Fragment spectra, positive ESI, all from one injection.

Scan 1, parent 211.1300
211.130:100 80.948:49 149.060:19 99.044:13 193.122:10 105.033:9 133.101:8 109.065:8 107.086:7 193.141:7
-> Unassigned. Observed at 3.9 min.

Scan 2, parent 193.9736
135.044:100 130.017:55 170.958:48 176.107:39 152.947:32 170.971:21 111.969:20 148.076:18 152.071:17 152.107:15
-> Not annotated. Observed at 5.3 min.

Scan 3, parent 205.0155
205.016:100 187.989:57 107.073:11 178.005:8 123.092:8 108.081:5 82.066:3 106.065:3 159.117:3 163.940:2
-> Tentative formulas, best first: C6H6N4NaOS+ (score 0.11, explains 31%). Losses from the precursor: NH3 to 187.989, HCN to 178.005. Observed at 3.6 min.

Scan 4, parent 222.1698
115.076:100[C6H11O2+] 180.065:54 97.065:30[C6H9O+] 131.107:22[C7H15O2+] 205.143:12[C10H21O4+] 75.045:7[C3H7O2+] 162.055:5 138.055:4 82.065:4 108.045:4
-> Likely formula C10H20O4 ([M+NH4]+, ion C10H24NO4+). Observed at 4.5 min.

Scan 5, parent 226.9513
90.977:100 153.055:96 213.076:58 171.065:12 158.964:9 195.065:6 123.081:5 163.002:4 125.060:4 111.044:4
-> Likely salt cluster ion: C3HO4F3Na3+. A better scan would help confirm this. Observed at 4.5 min.

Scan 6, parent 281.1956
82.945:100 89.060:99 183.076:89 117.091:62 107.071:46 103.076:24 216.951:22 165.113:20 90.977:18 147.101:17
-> Likely formula C13H28O6 ([M+H]+, ion C13H29O6+). Observed at 4.2 min.

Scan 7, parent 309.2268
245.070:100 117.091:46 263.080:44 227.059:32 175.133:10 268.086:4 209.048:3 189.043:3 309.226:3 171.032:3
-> Likely formula C15H32O6 ([M+H]+, ion C15H33O6+). Much of the strong signal is not assigned to this ion. Observed at 5.2 min.

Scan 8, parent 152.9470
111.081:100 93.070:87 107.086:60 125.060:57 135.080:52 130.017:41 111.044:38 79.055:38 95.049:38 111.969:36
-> Unassigned. Observed at 4.0 min.

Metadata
Acquired on: Q Exactive
Run type: blank
Project: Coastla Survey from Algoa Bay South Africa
